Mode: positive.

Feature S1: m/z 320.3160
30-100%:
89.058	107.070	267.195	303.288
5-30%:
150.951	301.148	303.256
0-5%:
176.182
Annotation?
Composition C18H42NO3+; not identified further. A better scan would help confirm this. Much of the strong signal is not assigned to this ion. Retention time: 7.7 min.

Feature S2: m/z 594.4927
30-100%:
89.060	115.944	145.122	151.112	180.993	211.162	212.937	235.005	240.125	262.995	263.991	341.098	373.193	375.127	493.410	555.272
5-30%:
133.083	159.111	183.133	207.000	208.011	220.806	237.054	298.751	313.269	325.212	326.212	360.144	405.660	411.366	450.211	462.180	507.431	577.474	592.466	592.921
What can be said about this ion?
Composition C32H68NO8+; not identified further. A better scan would help confirm this. Much of the strong signal is not assigned to this ion. Retention time: 7.7 min.

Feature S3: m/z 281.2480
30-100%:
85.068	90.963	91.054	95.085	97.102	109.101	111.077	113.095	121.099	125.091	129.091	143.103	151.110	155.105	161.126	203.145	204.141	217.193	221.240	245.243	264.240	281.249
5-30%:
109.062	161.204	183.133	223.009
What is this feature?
Best ion formula, uncertain: C18H33O2+. Much of the strong signal is not assigned to this ion. Retention time: 7.7 min.

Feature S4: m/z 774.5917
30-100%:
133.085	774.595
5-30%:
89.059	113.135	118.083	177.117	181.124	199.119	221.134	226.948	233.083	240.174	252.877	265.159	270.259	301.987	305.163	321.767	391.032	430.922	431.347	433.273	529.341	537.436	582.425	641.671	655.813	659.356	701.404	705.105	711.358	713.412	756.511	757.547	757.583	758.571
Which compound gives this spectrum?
Best ion formula, uncertain: C39H84NO13+. A better scan would help confirm this. Retention time: 7.8 min.

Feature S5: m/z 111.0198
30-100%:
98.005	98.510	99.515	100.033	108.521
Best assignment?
Best ion formula, uncertain: C2H8O3P+. A better scan would help confirm this. Much of the strong signal is not assigned to this ion. Retention time: 7.8 min.

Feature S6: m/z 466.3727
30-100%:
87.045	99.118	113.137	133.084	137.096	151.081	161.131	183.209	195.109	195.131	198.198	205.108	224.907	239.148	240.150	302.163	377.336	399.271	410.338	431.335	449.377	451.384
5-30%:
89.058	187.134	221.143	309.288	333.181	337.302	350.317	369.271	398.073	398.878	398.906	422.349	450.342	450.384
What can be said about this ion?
Best ion formula, uncertain: C24H52NO7+. This spectrum alone may not be enough to confirm it. Retention time: 7.8 min.

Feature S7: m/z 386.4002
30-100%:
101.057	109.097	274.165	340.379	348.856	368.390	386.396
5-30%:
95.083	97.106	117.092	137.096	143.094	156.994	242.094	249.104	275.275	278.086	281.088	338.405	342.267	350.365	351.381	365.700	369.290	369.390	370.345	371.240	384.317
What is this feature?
Best ion formula, uncertain: C24H52NO2+. Much of the strong signal is not assigned to this ion. Retention time: 7.8 min.

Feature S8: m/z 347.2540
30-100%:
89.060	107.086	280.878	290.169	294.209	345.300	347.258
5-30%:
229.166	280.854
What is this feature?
Best ion formula, uncertain: C20H36NaO3+. Another ion of the same compound would help confirm this. Retention time: 7.8 min.

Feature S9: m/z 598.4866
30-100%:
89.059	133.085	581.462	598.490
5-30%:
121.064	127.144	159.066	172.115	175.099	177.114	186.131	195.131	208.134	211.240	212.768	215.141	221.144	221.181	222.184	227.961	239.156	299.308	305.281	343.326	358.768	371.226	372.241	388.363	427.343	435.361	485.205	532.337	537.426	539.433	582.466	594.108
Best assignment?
Best ion formula, uncertain: C31H68NO9+. A better scan would help confirm this. Retention time: 7.9 min.

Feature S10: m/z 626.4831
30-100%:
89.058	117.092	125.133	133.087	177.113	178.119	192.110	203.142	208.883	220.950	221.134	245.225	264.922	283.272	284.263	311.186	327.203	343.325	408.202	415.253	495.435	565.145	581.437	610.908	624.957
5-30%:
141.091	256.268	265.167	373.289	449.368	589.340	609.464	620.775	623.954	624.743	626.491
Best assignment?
Composition C32H68NO10+; not identified further. A better scan would help confirm this. Retention time: 7.9 min.

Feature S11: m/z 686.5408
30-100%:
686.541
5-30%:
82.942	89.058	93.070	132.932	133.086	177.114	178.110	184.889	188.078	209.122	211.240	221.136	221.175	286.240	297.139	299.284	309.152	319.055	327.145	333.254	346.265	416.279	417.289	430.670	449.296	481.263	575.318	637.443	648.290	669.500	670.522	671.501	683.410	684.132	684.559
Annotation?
Best ion formula, uncertain: C35H76NO11+. A better scan would help confirm this. Retention time: 7.9 min.

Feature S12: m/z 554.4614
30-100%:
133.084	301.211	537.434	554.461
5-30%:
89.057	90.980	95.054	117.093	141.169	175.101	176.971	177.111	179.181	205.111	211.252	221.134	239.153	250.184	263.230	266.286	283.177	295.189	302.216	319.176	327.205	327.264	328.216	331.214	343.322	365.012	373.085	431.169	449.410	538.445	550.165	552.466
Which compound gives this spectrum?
Best ion formula, uncertain: C29H64NO8+. Another ion of the same compound would help confirm this. Retention time: 7.9 min.

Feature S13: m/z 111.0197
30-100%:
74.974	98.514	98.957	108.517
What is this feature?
Best ion formula, uncertain: C2H8O3P+. A better scan would help confirm this. Much of the strong signal is not assigned to this ion. Retention time: 7.9 min.

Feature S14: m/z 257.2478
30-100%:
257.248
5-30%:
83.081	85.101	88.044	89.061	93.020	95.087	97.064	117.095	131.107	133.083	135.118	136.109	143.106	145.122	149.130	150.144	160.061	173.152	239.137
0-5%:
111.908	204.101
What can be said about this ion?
Likely formula C16H32O2 ([M+H]+, ion C16H33O2+). Retention time: 7.9 min.

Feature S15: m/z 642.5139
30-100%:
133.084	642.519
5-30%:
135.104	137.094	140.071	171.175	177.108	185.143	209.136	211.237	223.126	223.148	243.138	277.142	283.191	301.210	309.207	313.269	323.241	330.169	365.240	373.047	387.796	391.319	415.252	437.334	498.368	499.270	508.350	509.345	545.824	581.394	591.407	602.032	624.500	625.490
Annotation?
Best ion formula, uncertain: C33H72NO10+. Retention time: 7.9 min.

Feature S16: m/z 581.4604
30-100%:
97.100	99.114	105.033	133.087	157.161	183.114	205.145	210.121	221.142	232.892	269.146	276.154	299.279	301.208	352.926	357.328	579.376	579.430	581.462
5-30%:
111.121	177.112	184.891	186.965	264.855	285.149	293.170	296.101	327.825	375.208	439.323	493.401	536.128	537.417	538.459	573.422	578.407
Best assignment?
Best ion formula, uncertain: C31H65O9+. A better scan would help confirm this. Much of the strong signal is not assigned to this ion. Retention time: 7.9 min.

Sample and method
Organism: Homo sapiens
Acquired on: maXis
Run details: method: C18 positive ESI, maXis Q-TOF; material: skin swab, Face; time: week 0.5; treatment: personal products before study; clinical group: healthy
Project: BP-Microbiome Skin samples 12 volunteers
